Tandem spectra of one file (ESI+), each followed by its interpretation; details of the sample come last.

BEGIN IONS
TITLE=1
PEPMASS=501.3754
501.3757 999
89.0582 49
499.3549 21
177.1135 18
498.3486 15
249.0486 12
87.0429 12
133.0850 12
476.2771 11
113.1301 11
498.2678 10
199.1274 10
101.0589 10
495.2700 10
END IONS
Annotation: Ion formula probably C26H54NaO7+. This scan alone may not settle the call. RT = 6.7 min

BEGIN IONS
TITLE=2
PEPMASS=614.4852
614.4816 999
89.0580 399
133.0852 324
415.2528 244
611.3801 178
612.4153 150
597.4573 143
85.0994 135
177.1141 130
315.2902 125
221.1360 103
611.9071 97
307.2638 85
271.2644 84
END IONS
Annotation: Ion formula probably C31H68NO10+. RT = 6.6 min

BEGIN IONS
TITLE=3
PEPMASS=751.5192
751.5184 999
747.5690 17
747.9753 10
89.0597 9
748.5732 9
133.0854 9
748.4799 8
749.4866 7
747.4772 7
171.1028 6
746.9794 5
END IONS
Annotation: Composition C37H76NaO13+; not identified further. This ion alone may not settle the call. RT = 6.6 min

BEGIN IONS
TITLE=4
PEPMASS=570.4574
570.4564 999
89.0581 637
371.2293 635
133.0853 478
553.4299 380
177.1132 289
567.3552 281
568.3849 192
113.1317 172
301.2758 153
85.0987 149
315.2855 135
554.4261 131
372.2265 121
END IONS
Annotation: Ion formula probably C29H64NO9+. RT = 6.7 min

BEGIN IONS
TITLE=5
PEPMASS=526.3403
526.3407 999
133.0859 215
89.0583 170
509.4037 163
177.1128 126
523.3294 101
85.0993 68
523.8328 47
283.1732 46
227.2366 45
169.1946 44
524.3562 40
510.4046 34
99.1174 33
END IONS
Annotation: Small ions: 169.1946 C12H25+, 133.0859 C6H13O3+, 99.1174 C7H15+. Often a marker: 133.0859 (polyethylene glycol unit); isomers are possible. Formula: undetermined. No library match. RT = 6.8 min

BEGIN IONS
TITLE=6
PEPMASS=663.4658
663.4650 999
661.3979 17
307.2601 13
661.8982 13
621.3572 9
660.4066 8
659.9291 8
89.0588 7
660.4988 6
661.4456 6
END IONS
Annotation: Ion formula probably C33H68NaO11+. This ion alone may not settle the call. RT = 6.6 min

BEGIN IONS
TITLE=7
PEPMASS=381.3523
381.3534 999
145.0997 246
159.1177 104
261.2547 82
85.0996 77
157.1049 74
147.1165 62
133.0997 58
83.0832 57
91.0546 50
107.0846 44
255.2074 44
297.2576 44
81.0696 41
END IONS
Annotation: Composition C28H45+; not identified further. This scan alone may not settle the call. RT = 6.7 min

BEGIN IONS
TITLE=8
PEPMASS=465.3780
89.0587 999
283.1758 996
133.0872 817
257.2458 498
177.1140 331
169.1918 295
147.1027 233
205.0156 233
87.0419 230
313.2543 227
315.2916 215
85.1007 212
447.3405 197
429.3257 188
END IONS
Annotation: Ion formula probably C25H53O7+. RT = 6.7 min

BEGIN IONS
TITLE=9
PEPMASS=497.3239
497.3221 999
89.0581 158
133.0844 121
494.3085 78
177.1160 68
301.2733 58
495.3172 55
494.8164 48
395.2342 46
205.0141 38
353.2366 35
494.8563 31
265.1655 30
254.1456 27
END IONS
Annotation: Formula: undetermined. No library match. RT = 6.5 min

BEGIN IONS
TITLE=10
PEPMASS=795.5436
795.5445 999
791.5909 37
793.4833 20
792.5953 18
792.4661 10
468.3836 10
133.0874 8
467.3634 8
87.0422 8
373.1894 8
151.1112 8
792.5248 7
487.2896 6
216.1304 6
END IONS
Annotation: Ion formula probably C39H80NaO14+. This ion alone may not settle the call. RT = 6.5 min

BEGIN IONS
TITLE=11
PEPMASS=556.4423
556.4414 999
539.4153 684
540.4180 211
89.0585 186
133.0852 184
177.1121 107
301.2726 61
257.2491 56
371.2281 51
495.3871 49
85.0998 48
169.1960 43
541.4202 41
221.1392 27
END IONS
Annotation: Tentatively Octaethylene glycol monododecyl ether, CCCCCCCCCCCCOCCOCCOCCOCCOCCOCCOCCOCCO or a related isomer (C28H58O9, [M+NH4]+). Estimated probability 0.64. RT = 6.4 min.
Chance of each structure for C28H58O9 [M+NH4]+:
Octaethylene glycol monododecyl ether, CCCCCCCCCCCCOCCOCCOCCOCCOCCOCCOCCOCCO 0.64
not listed 0.36
Assigned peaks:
m/z 556.4414 C28H62NO9+ precursor
m/z 539.4153 C28H59O9+ (NH3 lost)
m/z 495.3871 C26H55O8+ (C2H7NO lost)
m/z 371.2281 C16H35O9+
m/z 301.2726 C18H37O3+
m/z 221.1392 C10H21O5+
m/z 177.1121 C8H17O4+
m/z 169.1960 C12H25+
m/z 133.0852 C6H13O3+

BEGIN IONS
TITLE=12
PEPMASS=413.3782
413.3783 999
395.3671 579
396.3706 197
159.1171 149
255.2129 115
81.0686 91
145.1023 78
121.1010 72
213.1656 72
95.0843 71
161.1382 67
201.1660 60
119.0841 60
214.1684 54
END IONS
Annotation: Composition C29H49O+; not identified further. RT = 6.7 min

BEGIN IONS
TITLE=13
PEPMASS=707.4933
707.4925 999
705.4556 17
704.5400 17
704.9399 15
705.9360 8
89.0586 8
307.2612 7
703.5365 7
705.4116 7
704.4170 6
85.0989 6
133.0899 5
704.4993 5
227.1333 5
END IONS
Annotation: Ion formula probably C35H72NaO12+. This ion alone may not settle the call. RT = 6.6 min

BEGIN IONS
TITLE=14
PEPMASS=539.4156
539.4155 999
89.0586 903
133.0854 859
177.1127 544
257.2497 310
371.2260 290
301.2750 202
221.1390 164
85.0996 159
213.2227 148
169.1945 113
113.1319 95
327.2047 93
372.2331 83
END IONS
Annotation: C28H59O9+; most likely C28H58O9 as [M+H]+. No structure assigned. This ion alone may not settle the call. Estimated probability 0.71. RT = 6.4 min.
Assigned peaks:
m/z 539.4155 C28H59O9+ precursor
m/z 371.2260 C16H35O9+
m/z 221.1390 C10H21O5+
m/z 177.1127 C8H17O4+
m/z 169.1945 C12H25+
m/z 133.0854 C6H13O3+
m/z 113.1319 C8H17+

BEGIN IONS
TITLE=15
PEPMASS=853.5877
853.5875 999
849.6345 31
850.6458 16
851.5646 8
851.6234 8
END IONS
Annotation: Ion formula probably C42H86NaO15+. This ion alone may not settle the call. RT = 6.8 min

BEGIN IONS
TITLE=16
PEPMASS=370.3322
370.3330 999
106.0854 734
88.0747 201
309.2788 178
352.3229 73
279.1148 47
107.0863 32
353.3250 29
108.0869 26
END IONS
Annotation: Composition C22H44NO3+; not identified further. This scan alone may not settle the call. Estimated probability 0.94. RT = 6.6 min.
Assigned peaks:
m/z 370.3330 C22H44NO3+ precursor
m/z 309.2788 C20H37O2+ (C2H7NO lost)
m/z 106.0854 C4H12NO2+
m/z 88.0747 C4H10NO+

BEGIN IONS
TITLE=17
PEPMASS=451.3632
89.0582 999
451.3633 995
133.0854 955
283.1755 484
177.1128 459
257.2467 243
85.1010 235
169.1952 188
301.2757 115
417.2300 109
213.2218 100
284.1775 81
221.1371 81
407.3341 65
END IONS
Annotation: Composition C24H51O7+; not identified further. Likely class: Organooxygen compounds. Estimated probability 1.00. RT = 6.5 min.
Assigned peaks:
m/z 451.3633 C24H51O7+ precursor
m/z 283.1755 C12H27O7+
m/z 257.2467 C16H33O2+
m/z 213.2218 C14H29O+
m/z 169.1952 C12H25+
m/z 85.1010 C6H13+

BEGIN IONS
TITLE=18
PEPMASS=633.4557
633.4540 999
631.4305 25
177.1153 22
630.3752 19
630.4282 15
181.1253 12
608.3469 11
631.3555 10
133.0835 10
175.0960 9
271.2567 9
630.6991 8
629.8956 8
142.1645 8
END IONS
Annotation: Formula: undetermined. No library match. RT = 6.6 min

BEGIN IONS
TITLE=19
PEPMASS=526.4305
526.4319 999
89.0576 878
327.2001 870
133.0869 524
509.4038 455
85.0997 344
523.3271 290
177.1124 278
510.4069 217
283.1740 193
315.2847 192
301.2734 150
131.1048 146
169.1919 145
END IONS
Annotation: Ion formula probably C27H60NO8+. RT = 6.7 min

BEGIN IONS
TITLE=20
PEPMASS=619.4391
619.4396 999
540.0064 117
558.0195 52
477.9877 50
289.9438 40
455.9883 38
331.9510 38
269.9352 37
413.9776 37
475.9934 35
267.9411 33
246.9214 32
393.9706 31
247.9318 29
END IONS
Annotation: Composition C31H64NaO10+; not identified further. This ion alone may not settle the call. RT = 6.6 min

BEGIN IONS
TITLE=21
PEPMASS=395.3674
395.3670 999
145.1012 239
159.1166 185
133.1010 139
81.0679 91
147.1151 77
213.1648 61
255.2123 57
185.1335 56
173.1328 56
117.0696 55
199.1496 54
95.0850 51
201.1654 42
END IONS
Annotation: Composition C29H47+; not identified further. This scan alone may not settle the call. Estimated probability 0.95. RT = 6.9 min.
Assigned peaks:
m/z 395.3670 C29H47+ precursor
m/z 173.1328 C13H17+
m/z 159.1166 C12H15+
m/z 145.1012 C11H13+
m/z 133.1010 C10H13+
m/z 117.0696 C9H9+
m/z 95.0850 C7H11+

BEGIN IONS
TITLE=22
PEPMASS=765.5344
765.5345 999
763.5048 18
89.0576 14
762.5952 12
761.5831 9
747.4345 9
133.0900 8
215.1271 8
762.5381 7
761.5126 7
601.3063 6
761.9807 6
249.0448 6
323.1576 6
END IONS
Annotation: Ion formula probably C38H78NaO13+. This ion alone may not settle the call. RT = 6.8 min

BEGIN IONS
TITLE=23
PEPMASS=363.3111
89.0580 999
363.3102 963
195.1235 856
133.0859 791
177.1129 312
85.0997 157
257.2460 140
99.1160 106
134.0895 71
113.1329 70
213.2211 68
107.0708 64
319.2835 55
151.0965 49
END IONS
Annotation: Composition C20H43O5+; not identified further. Estimated probability 1.00. RT = 6.5 min.
Assigned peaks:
m/z 363.3102 C20H43O5+ precursor
m/z 319.2835 C18H39O4+ (C2H4O lost)
m/z 213.2211 C14H29O+
m/z 195.1235 C8H19O5+
m/z 151.0965 C6H15O4+
m/z 113.1329 C8H17+
m/z 107.0708 C4H11O3+
m/z 99.1160 C7H15+

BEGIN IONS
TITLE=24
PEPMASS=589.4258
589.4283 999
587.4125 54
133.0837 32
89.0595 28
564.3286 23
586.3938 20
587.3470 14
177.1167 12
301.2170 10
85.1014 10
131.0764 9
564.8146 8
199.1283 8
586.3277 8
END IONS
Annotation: Ion formula probably C30H62NaO9+. This scan alone may not settle the call. RT = 6.6 min

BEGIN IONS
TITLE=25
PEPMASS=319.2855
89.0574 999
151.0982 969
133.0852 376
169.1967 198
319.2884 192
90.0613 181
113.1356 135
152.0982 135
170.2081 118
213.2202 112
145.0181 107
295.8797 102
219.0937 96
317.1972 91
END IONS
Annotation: Ion formula probably C18H39O4+. This scan alone may not settle the call. Much of the strong signal is not assigned to this ion. RT = 6.5 min

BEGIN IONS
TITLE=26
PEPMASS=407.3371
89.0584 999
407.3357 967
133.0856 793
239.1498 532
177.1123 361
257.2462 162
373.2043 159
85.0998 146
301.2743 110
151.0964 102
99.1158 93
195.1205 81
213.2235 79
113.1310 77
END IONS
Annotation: Composition C22H47O6+; not identified further. This scan alone may not settle the call. Estimated probability 0.96. RT = 6.5 min.
Assigned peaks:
m/z 407.3357 C22H47O6+ precursor
m/z 301.2743 C18H37O3+
m/z 257.2462 C16H33O2+
m/z 239.1498 C10H23O6+
m/z 151.0964 C6H15O4+
m/z 99.1158 C7H15+

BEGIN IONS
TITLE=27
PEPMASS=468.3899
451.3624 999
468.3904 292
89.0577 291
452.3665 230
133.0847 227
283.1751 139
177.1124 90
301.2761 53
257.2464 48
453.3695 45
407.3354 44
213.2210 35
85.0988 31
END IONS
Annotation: Tentatively Hexaethylene glycol monododecyl ether, CCCCCCCCCCCCOCCOCCOCCOCCOCCOCCO or a related isomer (C24H50O7, [M+NH4]+). This ion alone may not settle the call. Estimated probability 0.54. RT = 6.5 min.
Assigned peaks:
m/z 468.3904 C24H54NO7+ precursor
m/z 451.3624 C24H51O7+ (NH3 lost)
m/z 407.3354 C22H47O6+ (C2H7NO lost)
m/z 283.1751 C12H27O7+
m/z 257.2464 C16H33O2+

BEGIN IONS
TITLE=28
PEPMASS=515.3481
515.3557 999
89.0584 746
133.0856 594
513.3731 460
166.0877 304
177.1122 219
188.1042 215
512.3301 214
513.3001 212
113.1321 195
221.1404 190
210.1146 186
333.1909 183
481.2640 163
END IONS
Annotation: Small ions: 113.1321 C8H17+. Formula: undetermined. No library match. RT = 6.8 min

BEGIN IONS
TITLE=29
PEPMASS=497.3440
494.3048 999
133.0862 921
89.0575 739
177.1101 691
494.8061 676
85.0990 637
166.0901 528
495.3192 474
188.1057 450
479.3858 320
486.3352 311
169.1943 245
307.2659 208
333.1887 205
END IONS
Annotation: Small ions: 169.1943 C12H25+, 133.0862 C6H13O3+. Often a marker: 133.0862 (polyethylene glycol unit); isomers are possible. Formula: undetermined. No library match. RT = 6.6 min
